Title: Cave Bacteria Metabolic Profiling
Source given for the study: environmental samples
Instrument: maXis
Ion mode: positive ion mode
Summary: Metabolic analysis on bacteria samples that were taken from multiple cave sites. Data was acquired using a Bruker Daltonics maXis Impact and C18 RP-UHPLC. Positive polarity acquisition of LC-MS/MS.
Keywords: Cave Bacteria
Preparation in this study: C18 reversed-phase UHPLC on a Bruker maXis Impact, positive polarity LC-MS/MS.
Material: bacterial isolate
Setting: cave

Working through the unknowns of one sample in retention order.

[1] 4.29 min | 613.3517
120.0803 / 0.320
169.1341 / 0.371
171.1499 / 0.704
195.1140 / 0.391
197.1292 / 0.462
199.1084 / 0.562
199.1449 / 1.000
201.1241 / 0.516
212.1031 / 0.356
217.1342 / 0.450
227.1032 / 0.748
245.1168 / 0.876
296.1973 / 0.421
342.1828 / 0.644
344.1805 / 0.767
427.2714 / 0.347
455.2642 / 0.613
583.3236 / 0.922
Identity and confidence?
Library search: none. Formula: undetermined.

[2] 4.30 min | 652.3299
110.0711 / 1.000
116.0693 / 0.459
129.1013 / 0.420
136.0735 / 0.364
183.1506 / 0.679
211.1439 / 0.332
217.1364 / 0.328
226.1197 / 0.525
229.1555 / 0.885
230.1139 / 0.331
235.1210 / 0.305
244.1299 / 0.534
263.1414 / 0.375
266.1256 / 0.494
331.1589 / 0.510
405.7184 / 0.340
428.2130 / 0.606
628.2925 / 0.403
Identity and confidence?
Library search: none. Formula: undetermined. By mass alone: 116.0693 C5H10NO2+.

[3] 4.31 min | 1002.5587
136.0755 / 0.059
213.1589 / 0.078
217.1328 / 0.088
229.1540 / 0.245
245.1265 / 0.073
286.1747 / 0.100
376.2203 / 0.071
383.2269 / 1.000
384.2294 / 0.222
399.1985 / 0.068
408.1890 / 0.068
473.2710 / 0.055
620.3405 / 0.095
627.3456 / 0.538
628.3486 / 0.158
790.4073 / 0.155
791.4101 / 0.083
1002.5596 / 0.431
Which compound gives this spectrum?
Ion C52H76N9O11+, likely [M+H]+ of C52H75N9O11; structure open.
Peak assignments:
  136.0755: C8H10NO+
  217.1328: C13H17N2O+
  1002.5596: C52H76N9O11+ (precursor)

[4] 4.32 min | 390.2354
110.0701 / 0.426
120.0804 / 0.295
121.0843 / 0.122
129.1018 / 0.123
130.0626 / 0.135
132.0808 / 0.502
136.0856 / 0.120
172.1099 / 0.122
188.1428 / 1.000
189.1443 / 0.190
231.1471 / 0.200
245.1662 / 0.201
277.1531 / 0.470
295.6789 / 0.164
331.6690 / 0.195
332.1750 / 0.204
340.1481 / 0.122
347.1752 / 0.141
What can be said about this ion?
Tentative composition C21H32N3O4+. A better scan would help confirm this.
Peak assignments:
  110.0701: C5H8N3+
  120.0804: C8H10N+
  129.1018: C6H13N2O+
  132.0808: C9H10N+
  136.0856: C7H10N3+
  188.1428: C13H18N+
  245.1662: C15H21N2O+ (C6H11NO3 lost)
  277.1531: C15H21N2O3+ (C6H11NO lost)

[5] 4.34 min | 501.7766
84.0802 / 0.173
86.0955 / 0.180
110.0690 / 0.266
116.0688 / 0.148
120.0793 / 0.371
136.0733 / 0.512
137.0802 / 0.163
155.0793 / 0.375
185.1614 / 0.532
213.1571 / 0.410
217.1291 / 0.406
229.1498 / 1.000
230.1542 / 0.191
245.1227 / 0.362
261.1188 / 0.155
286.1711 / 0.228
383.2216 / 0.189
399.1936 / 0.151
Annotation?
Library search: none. Formula: undetermined. By mass alone: 116.0688 C5H10NO2+, 86.0955 C5H12N+, 84.0802 C5H10N+.

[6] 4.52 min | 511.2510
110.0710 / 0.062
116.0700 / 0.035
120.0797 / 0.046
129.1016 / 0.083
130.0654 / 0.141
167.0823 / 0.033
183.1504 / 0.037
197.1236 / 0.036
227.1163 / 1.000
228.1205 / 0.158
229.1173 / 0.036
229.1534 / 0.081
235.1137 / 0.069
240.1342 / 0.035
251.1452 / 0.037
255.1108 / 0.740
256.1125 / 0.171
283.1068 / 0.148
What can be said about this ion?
Tentative composition C27H35N4O6+. A better scan would help confirm this.
Peak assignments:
  110.0710: C5H8N3+
  120.0797: C8H10N+
  129.1016: C6H13N2O+
  130.0654: C9H8N+
  229.1534: C11H21N2O3+
  235.1137: C17H15O+

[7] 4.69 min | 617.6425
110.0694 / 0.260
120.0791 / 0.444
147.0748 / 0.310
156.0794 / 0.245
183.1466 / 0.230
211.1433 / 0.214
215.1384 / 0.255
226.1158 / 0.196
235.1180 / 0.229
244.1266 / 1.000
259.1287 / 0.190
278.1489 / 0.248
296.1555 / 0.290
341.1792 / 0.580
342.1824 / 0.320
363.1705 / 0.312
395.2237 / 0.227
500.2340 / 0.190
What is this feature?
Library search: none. Formula: undetermined. By mass alone: 147.0748 C5H11N2O3+.

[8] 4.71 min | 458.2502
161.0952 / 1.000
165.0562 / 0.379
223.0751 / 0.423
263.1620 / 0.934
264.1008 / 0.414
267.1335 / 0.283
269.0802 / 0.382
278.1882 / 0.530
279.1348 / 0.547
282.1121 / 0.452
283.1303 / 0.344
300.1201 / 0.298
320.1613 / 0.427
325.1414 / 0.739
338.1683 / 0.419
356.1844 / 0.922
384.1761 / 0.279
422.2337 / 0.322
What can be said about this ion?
Ion C26H36NO6+, likely [M+H]+ of C26H35NO6; structure open.
Peak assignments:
  161.0952: C11H13O+
  165.0562: C9H9O3+
  223.0751: C15H11O2+
  263.1620: C16H23O3+ (C10H13NO3 lost)
  269.0802: C16H13O4+ (C10H23NO2 lost)
  282.1121: C17H16NO3+ (C9H20O3 lost)
  283.1303: C18H19O3+ (C8H17NO3 lost)
  300.1201: C17H18NO4+ (C9H18O2 lost)
  325.1414: C20H21O4+ (C6H15NO2 lost)
  356.1844: C21H26NO4+ (C5H10O2 lost)
  422.2337: C26H32NO4+ (2 H2O lost)

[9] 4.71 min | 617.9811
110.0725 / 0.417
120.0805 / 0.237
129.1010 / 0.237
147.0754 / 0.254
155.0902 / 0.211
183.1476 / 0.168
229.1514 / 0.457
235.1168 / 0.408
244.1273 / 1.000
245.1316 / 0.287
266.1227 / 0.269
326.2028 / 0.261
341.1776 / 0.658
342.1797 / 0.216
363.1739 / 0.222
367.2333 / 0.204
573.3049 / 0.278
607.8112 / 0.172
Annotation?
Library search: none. Formula: undetermined.

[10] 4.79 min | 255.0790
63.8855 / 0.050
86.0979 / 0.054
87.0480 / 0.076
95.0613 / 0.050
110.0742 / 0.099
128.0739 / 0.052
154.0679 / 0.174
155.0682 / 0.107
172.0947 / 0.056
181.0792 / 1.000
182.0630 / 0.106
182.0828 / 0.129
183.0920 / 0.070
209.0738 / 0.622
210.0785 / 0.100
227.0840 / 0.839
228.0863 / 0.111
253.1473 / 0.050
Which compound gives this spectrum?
Tentative composition C14H11N2O3+. A better scan would help confirm this.

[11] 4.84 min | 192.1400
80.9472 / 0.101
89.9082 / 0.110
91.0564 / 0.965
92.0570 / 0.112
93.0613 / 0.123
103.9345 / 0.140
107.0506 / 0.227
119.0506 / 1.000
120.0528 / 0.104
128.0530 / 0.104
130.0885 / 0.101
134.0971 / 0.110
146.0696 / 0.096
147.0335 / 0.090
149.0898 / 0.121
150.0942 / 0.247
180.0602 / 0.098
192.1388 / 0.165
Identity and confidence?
Ion C12H18NO+, likely [M+H]+ of C12H17NO; structure open. Some main peaks are unassigned, so the spectrum may be mixed.

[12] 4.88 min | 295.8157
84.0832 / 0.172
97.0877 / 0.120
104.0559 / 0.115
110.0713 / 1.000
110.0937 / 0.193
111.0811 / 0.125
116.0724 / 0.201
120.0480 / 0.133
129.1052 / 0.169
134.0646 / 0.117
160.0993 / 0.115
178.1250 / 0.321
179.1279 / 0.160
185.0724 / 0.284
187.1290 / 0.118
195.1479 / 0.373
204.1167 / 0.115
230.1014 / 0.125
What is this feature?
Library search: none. Formula: undetermined.

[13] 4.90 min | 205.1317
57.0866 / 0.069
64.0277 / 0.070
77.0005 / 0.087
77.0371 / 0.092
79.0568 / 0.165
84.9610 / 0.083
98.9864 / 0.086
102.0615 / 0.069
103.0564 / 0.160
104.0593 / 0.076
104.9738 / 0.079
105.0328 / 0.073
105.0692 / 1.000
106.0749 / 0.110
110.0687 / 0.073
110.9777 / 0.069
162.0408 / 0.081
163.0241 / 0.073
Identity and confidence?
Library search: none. Candidate ion formulas, none certain: C12H17N2O+ 0.21.

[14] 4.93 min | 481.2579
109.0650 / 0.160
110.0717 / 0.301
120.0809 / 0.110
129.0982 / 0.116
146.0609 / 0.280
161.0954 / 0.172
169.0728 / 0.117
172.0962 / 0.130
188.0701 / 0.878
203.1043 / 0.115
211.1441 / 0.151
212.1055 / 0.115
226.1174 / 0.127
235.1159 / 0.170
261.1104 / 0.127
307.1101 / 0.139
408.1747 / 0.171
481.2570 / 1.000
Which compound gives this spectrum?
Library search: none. Formula: undetermined.

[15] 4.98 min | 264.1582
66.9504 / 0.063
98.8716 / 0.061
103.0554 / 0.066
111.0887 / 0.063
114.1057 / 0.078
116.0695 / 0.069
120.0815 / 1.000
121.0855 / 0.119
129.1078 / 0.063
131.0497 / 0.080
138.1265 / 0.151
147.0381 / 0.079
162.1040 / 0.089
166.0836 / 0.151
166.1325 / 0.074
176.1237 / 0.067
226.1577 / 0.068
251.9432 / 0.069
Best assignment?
Tentatively Phe-C6:0, CCCCCC(=O)NC(Cc1ccccc1)C(=O)O or a related isomer (C15H21NO3, [M+H]+).
Peak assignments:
  103.0554: C8H7+ (C7H15NO3 lost)
  116.0695: C5H10NO2+ (C10H12O lost)
  120.0815: C8H10N+ (C7H12O3 lost)
  131.0497: C9H7O+ (C6H15NO2 lost)
  138.1265: C9H16N+ (C6H6O3 lost)
Chance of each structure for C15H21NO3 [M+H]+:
  Phe-C6:0, CCCCCC(=O)NC(Cc1ccccc1)C(=O)O (20%)
  2-(4-methylpentanoylamino)-3-phenylpropanoic acid, CC(C)CCC(=O)NC(Cc1ccccc1)C(=O)O (11%)
  something else (69%)
